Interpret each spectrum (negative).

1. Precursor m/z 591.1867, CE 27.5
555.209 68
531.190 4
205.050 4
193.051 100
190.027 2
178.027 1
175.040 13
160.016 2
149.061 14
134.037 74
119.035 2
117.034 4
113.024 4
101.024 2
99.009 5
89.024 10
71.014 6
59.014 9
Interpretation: Small ions: 89.024 C3H5O3-, 71.014 C3H3O2-, 59.014 C2H3O2-. No confident formula. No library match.

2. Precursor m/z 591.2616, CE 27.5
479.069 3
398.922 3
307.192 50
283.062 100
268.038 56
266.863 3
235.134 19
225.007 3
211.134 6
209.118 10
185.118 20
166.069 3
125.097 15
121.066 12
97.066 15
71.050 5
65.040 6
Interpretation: Small ions: 125.097 C8H13O-, 121.066 C8H9O-, 97.066 C6H9O-. Ranked ion formulas (unconfirmed): C34H39O9- (86% of fragment height). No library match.

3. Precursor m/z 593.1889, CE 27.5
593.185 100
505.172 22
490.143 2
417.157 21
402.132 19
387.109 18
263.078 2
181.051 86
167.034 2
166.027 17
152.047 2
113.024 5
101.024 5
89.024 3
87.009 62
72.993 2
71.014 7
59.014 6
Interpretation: Losses from the precursor: C6H8O6 to 417.157. Likely formula C28H34O14 ([M-H]-, ion C28H33O14-).

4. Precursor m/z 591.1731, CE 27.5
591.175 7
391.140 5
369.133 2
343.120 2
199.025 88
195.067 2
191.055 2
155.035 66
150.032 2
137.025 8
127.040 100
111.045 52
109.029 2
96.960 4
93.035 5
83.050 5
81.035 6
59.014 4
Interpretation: Peaks explained: 199.025 C8H7O6-, 155.035 C7H7O4-, 127.040 C6H7O3-, 111.045 C6H7O2-. Best ion formula, uncertain: C28H31O14-.

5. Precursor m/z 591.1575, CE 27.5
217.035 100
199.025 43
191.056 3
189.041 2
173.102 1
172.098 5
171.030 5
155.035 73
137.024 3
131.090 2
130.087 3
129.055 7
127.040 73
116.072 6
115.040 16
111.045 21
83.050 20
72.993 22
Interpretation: Small ions: 155.035 C7H7O4-, 127.040 C6H7O3-, 72.993 C2HO3-. No confident formula. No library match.

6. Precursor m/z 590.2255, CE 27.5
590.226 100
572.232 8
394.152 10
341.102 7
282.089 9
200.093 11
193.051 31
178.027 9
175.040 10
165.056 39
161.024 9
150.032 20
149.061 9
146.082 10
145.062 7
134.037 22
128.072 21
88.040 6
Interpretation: Small ions: 146.082 C6H12NO3-, 145.062 C5H9N2O3-, 128.072 C6H10NO2-. Ranked ion formulas (unconfirmed): C29H36NO12- (92% of fragment height). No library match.

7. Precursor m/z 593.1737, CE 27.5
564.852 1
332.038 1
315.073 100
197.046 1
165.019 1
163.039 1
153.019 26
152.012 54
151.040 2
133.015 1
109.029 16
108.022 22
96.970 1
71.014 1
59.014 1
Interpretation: Assigned ions: 315.073 C13H15O9-, 153.019 C7H5O4-, 109.029 C6H5O2-. Best ion formula, uncertain: C24H33O17-.

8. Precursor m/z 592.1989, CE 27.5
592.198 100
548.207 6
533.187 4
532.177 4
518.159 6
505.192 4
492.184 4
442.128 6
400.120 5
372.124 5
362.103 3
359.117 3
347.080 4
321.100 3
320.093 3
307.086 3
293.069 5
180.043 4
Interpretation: Losses from the precursor: C2H4O2 to 532.177. No confident formula. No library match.

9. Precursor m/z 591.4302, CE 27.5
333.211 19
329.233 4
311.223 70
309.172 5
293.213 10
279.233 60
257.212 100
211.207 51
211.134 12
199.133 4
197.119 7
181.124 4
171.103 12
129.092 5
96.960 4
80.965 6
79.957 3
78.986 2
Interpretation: Small ions: 171.103 C9H15O3-, 129.092 C7H13O2-. Ranked ion formulas (unconfirmed): C32H63O7S- (100% of fragment height). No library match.

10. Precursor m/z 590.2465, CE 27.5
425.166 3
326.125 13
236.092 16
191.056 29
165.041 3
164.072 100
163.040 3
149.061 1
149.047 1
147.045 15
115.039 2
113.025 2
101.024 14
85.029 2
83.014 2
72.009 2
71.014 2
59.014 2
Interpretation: Ranked ion formulas (unconfirmed): C26H40NO14- (93% of fragment height). Under C26H40NO14-: main product ions: 236.092 C12H14NO4-, 191.056 C7H11O6-, 164.072 C9H10NO2-, 147.045 C9H7O2-. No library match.

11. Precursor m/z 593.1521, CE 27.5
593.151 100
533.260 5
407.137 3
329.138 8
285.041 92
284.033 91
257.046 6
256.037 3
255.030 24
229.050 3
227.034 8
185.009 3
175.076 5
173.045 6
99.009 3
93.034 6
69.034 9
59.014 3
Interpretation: Fragments: 285.041 C15H9O6-, 257.046 C14H9O5-, 227.034 C13H7O4-, 69.034 C4H5O-. [M-H]- of C27H30O15; a weak lead is kaempferol-3-O-rutinoside, CC1OC(OCC2OC(Oc3c(-c4ccc(O)cc4)oc4cc(O)cc(O)c4c3=O)C(O)C(O)C2O)C(O)C(O)C1O or something close to it. Class: Flavonoids.
Structure candidates for C27H30O15 [M-H]-, most likely first: 0.64 kaempferol-3-O-rutinoside, CC1OC(OCC2OC(Oc3c(-c4ccc(O)cc4)oc4cc(O)cc(O)c4c3=O)C(O)C(O)C2O)C(O)C(O)C1O | 0.03 Kaempferol-3-O-glucoside-3''-rhamnoside, CC1OC(OC2C(O)C(CO)OC(Oc3c(-c4ccc(O)cc4)oc4cc(O)cc(O)c4c3=O)C2O)C(O)C(O)C1O | 0.03 Kaempferol-7-O-neohesperidoside, CC1OC(OC2C(Oc3c(-c4ccc(O)cc4)oc4cc(O)cc(O)c4c3=O)OC(CO)C(O)C2O)C(O)C(O)C1O | 0.30 something else

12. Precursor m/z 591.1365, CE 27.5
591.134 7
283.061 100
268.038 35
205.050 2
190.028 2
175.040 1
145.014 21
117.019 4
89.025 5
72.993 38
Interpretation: Peaks explained: 283.061 C16H11O5-, 72.993 C2HO3-. Likely formula C27H28O15 ([M-H]-, ion C27H27O15-).
Structure candidates for C25H24O13 [M+CH3COO]-, most likely first: 0.11 Biochanin A 7-(6-malonylglucoside), COc1ccc(-c2coc3cc(OC4OC(COC(=O)CC(=O)O)C(O)C(O)C4O)cc(O)c3c2=O)cc1 | 0.89 something else

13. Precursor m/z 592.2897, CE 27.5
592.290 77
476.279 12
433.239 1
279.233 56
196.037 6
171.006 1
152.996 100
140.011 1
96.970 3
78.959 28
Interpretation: Ranked ion formulas (unconfirmed): C27H47NO11P- (100% of fragment height). Top candidate: [M-H]- of C27H48NO11P. Under C27H47NO11P-: main product ions: 476.279 C23H43NO7P-, 279.233 C18H31O2-, 152.996 C3H6O5P-, 78.959 O3P-. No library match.

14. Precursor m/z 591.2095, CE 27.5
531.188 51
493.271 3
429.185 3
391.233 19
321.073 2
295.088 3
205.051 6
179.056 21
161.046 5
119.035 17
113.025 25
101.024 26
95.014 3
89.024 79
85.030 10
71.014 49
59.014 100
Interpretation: Losses from the precursor: C2H4O2 to 531.188. Peaks explained: 531.188 C27H31O11-, 89.024 C3H5O3-, 59.014 C2H3O2-. Best ion formula, uncertain: C29H35O13-.

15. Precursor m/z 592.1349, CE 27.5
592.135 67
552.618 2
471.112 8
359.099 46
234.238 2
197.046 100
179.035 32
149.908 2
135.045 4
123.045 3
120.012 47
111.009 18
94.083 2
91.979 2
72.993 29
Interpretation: Small ions: 111.009 C5H3O3-, 72.993 C2HO3-. No confident formula. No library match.

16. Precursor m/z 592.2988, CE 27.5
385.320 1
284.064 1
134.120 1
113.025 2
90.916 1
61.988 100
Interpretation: Ranked ion formulas (unconfirmed): C27H46NO13- (87% of fragment height). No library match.

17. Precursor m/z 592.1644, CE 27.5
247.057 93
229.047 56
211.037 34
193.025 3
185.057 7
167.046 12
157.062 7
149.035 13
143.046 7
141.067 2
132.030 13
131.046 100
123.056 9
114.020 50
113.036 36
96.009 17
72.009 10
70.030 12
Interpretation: Small ions: 114.020 C4H4NO3-, 113.036 C4H5N2O2-, 96.009 C4H2NO2-. Ranked ion formulas (unconfirmed): C22H30N3O16- (98% of fragment height). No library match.

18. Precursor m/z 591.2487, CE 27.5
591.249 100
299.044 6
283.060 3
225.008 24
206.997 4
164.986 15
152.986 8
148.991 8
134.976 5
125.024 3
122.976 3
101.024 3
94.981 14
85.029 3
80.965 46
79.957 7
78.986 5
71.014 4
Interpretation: Main product ions: 225.008 C6H9O7S-, 80.965 HO3S-. Likely formula C27H44O12S ([M-H]-, ion C27H43O12S-).

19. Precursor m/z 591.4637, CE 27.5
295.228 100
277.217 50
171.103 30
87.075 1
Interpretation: Fragment formulas: 295.228 C18H31O3-, 277.217 C18H29O2-, 171.103 C9H15O3-. Best ion formula, uncertain: C36H63O6-.

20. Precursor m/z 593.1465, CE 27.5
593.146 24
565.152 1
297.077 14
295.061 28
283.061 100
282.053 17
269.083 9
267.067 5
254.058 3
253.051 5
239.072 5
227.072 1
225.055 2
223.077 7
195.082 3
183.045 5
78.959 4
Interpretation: Ranked ion formulas (unconfirmed): C34H25O10- (96% of fragment height). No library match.

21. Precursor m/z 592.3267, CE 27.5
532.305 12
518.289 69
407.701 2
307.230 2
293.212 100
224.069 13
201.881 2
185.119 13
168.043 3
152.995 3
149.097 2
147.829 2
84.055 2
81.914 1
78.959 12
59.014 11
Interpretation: Losses from the precursor: C2H4O2 to 532.305. Assigned ions: 518.289 C25H45NO8P-, 293.212 C18H29O3-, 185.119 C10H17O3-. A weak lead: LPC 18:3;O, C26H48NO8P, [M+CH3COO]-.

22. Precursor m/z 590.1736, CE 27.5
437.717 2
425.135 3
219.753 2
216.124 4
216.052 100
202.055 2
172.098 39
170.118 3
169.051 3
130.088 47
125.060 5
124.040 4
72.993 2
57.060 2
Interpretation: Small ions: 172.098 C8H14NO3-, 130.088 C6H12NO2-. Ranked ion formulas (unconfirmed): C35H29NO6P- (85% of fragment height). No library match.

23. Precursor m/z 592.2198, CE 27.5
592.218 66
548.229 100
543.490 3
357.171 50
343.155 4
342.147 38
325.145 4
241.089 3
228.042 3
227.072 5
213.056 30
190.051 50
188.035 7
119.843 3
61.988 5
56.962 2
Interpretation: Losses from the precursor: CO2 to 548.229. Ranked ion formulas (unconfirmed): C32H34NO10- (88% of fragment height). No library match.

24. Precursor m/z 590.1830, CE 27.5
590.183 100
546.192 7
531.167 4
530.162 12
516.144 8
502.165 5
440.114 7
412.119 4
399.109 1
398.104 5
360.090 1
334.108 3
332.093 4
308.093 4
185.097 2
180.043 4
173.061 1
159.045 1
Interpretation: Losses from the precursor: CO2 to 546.192, C2H4O2 to 530.162. Ranked ion formulas (unconfirmed): C35H28NO8- (97% of fragment height). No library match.

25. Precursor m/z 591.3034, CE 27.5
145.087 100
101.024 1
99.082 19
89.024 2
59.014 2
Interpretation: Ranked ion formulas (unconfirmed): C28H47O13- (100% of fragment height); C29H51O8S2- (100% of fragment height); C29H43N4O9- (100% of fragment height). Under C28H47O13-: peaks explained: 145.087 C7H13O3-, 99.082 C6H11O-. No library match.

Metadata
Species named by the depositors: Coptis chinensis
Acquired on: Q Exactive
Project: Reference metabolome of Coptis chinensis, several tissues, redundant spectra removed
